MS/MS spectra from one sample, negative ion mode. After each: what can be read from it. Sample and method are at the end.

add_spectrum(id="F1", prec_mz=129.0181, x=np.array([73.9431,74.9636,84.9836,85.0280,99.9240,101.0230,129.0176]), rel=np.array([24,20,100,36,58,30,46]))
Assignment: Likely inorganic or metal-containing ion. This scan alone may not settle the call. Estimated probability 0.78. The spectrum may be mixed. Retention 0.5 min. Energy setting: 21.5.

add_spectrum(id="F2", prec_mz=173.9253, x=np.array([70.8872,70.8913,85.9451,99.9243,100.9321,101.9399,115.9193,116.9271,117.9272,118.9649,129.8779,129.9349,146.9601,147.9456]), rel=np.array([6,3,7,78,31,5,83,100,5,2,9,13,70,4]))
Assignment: Likely inorganic or metal-containing ion. Estimated probability 0.80. Retention 0.4 min. Energy setting: 21.5.

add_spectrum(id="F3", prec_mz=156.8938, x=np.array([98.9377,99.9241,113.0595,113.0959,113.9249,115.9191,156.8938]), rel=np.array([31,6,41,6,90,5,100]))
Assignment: Likely inorganic or metal-containing ion. Estimated probability 0.80. The spectrum may be mixed. Retention 0.5 min. Energy setting: 21.5.

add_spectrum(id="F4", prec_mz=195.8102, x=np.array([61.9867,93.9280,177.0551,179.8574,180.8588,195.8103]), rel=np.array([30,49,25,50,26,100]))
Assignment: Likely inorganic or metal-containing ion. Estimated probability 0.65. Retention 0.4 min. Energy setting: 21.5.

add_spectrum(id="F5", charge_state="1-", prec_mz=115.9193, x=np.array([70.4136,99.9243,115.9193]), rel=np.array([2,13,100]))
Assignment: Likely inorganic or metal-containing ion. This scan alone may not settle the call. Estimated probability 0.78. Retention 0.4 min. Energy setting: 21.5.

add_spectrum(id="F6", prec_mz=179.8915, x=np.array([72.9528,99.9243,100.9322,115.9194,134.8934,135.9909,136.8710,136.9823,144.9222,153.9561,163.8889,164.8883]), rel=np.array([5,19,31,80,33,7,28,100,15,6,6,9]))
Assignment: Likely inorganic or metal-containing ion. Estimated probability 0.80. Retention 0.3 min. Energy setting: 21.5.

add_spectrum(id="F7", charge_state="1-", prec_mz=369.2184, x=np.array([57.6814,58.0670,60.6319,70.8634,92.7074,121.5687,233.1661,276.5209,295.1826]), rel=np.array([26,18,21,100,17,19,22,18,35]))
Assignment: Best ion formula, uncertain: C22H29N2O3-. This scan alone may not settle the call. Some main peaks are unassigned, so the spectrum may be mixed. Retention 0.5 min. Energy setting: 21.5.

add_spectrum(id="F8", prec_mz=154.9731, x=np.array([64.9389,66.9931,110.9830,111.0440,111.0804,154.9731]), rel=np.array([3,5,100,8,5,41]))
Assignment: Likely inorganic or metal-containing ion. Estimated probability 0.80. Retention 0.4 min. Energy setting: 21.5.

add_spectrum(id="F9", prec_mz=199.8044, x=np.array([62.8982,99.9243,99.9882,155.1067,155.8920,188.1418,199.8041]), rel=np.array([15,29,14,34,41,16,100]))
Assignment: Likely inorganic or metal-containing ion. This scan alone may not settle the call. Estimated probability 0.78. The spectrum may be mixed. Retention 0.4 min. Energy setting: 21.5.

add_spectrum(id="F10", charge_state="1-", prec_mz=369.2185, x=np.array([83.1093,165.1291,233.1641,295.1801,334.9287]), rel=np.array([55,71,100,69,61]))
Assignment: Best ion formula, uncertain: C22H29N2O3-. This scan alone may not settle the call. Retention 0.3 min. Energy setting: 21.5.

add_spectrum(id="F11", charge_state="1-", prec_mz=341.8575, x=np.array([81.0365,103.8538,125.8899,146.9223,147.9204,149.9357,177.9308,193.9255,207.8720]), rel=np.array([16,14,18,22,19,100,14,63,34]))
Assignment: Likely inorganic or metal-containing ion. Estimated probability 0.80. Retention 0.3 min. Energy setting: 21.5.

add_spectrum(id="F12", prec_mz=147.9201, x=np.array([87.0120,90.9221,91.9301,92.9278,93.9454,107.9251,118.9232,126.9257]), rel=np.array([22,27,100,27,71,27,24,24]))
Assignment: Likely inorganic or metal-containing ion. Estimated probability 0.80. Retention 0.3 min. Energy setting: 21.5.

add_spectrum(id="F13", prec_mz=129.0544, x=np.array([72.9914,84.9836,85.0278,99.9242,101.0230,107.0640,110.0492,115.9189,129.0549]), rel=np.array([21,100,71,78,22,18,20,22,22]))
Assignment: No annotation. The spectrum may be mixed. Retention 0.3 min. Energy setting: 21.5.

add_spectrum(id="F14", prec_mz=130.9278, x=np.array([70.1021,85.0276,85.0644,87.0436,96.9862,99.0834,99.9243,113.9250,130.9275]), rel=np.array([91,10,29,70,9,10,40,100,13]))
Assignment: Likely inorganic or metal-containing ion. Estimated probability 0.80. The spectrum may be mixed. Retention 0.5 min. Energy setting: 21.5.

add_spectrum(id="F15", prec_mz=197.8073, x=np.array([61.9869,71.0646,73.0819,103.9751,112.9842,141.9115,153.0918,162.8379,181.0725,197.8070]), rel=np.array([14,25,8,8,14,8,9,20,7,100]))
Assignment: Likely inorganic or metal-containing ion. This scan alone may not settle the call. Estimated probability 0.78. Retention 0.4 min. Energy setting: 21.5.

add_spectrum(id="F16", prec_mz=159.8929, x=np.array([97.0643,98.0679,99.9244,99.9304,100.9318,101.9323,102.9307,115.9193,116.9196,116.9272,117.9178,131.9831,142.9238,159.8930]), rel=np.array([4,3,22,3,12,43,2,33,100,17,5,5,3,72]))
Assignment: Likely inorganic or metal-containing ion. Estimated probability 0.80. The spectrum may be mixed. Retention 0.3 min. Energy setting: 21.5.

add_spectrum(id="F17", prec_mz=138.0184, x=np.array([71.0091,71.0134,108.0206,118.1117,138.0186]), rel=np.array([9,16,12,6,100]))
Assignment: Likely inorganic or metal-containing ion. This scan alone may not settle the call. Estimated probability 0.78. Retention 0.5 min. Energy setting: 21.5.

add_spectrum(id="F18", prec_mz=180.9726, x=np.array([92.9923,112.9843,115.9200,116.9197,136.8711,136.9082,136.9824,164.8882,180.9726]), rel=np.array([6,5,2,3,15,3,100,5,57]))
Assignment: Likely inorganic or metal-containing ion. Estimated probability 0.80. Retention 0.4 min. Energy setting: 21.5.

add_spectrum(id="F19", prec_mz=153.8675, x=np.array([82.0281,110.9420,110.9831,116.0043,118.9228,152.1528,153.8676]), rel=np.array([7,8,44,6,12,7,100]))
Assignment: Likely inorganic or metal-containing ion. Estimated probability 0.65. Retention 0.4 min. Energy setting: 21.5.

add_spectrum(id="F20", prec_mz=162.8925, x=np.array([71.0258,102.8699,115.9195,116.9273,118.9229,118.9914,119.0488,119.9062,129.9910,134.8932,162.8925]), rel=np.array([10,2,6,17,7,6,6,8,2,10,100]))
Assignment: Likely inorganic or metal-containing ion. Estimated probability 0.80. Retention 0.5 min. Energy setting: 21.5.

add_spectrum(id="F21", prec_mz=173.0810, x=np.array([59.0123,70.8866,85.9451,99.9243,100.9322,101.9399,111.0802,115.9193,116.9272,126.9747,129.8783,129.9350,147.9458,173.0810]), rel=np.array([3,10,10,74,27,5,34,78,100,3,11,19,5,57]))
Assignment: Likely inorganic or metal-containing ion. Estimated probability 0.80. Retention 0.3 min. Energy setting: 21.5.

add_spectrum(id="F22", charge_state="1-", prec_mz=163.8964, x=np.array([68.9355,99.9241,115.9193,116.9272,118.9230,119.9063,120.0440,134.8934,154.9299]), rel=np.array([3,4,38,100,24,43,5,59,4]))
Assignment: Likely inorganic or metal-containing ion. Estimated probability 0.80. Retention 0.4 min. Energy setting: 21.5.

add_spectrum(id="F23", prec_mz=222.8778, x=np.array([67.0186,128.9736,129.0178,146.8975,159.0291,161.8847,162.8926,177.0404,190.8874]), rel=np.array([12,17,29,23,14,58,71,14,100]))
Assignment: Likely inorganic or metal-containing ion. Estimated probability 0.80. Retention 0.5 min. Energy setting: 21.5.

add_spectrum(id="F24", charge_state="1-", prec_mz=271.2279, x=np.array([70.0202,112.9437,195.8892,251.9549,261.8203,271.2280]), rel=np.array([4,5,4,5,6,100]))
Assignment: Best ion formula, uncertain: C16H31O3-. Retention 0.3 min. Energy setting: 21.5.

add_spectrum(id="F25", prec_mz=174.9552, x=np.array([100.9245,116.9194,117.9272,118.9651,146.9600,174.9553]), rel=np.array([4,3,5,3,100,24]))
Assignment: Likely inorganic or metal-containing ion. Estimated probability 0.80. Retention 0.4 min. Energy setting: 21.5.

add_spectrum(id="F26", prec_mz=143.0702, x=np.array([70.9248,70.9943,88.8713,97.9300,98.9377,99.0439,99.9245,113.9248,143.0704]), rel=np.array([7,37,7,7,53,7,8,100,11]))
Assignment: Likely inorganic or metal-containing ion. Estimated probability 0.80. The spectrum may be mixed. Retention 0.3 min. Energy setting: 21.5.

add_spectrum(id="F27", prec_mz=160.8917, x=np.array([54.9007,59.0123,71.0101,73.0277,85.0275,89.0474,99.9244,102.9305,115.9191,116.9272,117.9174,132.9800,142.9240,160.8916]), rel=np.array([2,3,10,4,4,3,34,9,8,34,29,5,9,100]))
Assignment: Likely inorganic or metal-containing ion. Estimated probability 0.80. The spectrum may be mixed. Retention 0.3 min. Energy setting: 21.5.

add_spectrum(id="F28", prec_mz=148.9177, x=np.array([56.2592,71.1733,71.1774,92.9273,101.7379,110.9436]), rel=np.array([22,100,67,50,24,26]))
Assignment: Likely inorganic or metal-containing ion. This scan alone may not settle the call. Estimated probability 0.78. Retention 0.4 min. Energy setting: 21.5.

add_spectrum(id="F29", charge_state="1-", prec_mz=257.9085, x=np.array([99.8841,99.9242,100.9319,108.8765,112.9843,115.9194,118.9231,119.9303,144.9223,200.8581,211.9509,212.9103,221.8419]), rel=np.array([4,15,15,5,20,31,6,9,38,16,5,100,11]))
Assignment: Likely inorganic or metal-containing ion. Estimated probability 0.80. Retention 0.3 min. Energy setting: 21.5.

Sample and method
Sample origin: Solanum lycopersicum
Acquired on: Thermo Q Exactive Plus Orbitrap
Sample: material: roots; treatment: control (no waterlogging); extract: isopropanol/chloroform/methanol lipid extraction; method: C30 reversed phase, negative mode; strain: Moneymaker
Data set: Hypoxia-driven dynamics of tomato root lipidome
